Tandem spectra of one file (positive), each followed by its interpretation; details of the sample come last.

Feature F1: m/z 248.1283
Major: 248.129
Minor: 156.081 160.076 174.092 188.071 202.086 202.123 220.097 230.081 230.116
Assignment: The ion is C14H18NO3+. Eluted at 1.5 min.
Peak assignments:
m/z 156.081 C11H10N+ (C3H8O3 lost)
m/z 160.076 C10H10NO+ (C4H8O2 lost)
m/z 174.092 C11H12NO+ (C3H6O2 lost)
m/z 188.071 C11H10NO2+ (C3H8O lost)
m/z 202.086 C12H12NO2+ (C2H6O lost)
m/z 202.123 C13H16NO+ (CH2O2 lost)
m/z 220.097 C12H14NO3+ (C2H4 lost)
m/z 248.129 precursor

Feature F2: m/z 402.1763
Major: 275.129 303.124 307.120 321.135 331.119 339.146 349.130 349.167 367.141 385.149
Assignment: Likely formula C18H24O9 ([M+NH4]+, ion C18H28NO9+). Eluted at 4.7 min.

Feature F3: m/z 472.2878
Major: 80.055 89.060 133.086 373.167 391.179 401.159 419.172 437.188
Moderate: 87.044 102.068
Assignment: Low-mass fragments fit 133.086 C6H13O3+, 89.060 C4H9O2+, 87.044 C4H7O2+. Often a marker: 133.086 (polyethylene glycol unit), 89.060 (polyethylene glycol unit); isomers are possible. No confident formula. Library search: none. Eluted at 5.5 min.

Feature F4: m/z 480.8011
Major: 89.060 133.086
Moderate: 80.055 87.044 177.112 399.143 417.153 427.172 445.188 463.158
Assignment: Low-mass fragments fit 133.086 C6H13O3+, 89.060 C4H9O2+, 87.044 C4H7O2+. Often a marker: 133.086 (polyethylene glycol unit), 89.060 (polyethylene glycol unit); isomers are possible. No confident formula. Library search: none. Eluted at 5.5 min.

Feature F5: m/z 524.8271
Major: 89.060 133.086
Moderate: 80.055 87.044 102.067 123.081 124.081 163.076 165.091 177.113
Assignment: Low-mass fragments fit 165.091 C10H13O2+, 133.086 C6H13O3+, 123.081 C8H11O+, 89.060 C4H9O2+, 87.044 C4H7O2+. Often a marker: 133.086 (polyethylene glycol unit), 89.060 (polyethylene glycol unit); isomers are possible. No confident formula. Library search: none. Eluted at 5.7 min.

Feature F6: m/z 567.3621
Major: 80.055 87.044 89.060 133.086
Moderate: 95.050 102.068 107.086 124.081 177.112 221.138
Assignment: Low-mass fragments fit 133.086 C6H13O3+, 107.086 C8H11+, 95.050 C6H7O+, 89.060 C4H9O2+, 87.044 C4H7O2+. Often a marker: 133.086 (polyethylene glycol unit), 89.060 (polyethylene glycol unit); isomers are possible. No confident formula. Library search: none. Eluted at 6.5 min.

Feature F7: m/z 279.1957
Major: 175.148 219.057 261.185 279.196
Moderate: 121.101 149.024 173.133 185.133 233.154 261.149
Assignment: The ion is C17H27O3+. Eluted at 8.0 min.
Peak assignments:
m/z 121.101 C9H13+
m/z 173.133 C13H17+
m/z 175.148 C13H19+
m/z 185.133 C14H17+ (C3H10O3 lost)
m/z 233.154 C15H21O2+ (C2H6O lost)
m/z 261.185 C17H25O2+ (H2O lost)
m/z 279.196 precursor

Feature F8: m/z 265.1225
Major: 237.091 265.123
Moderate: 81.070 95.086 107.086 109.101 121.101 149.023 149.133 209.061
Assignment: Ion formula probably C18H17O2+. Eluted at 9.9 min.

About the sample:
Source given for the study: environmental samples
Mass spectrometer: Q Exactive
Material: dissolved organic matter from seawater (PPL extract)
Extract: solid phase extraction (PPL), methanol
Method: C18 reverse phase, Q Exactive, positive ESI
Project: Lab ETNP 2017 and 2018
Tags: DOM, marine metabolomes
Accession: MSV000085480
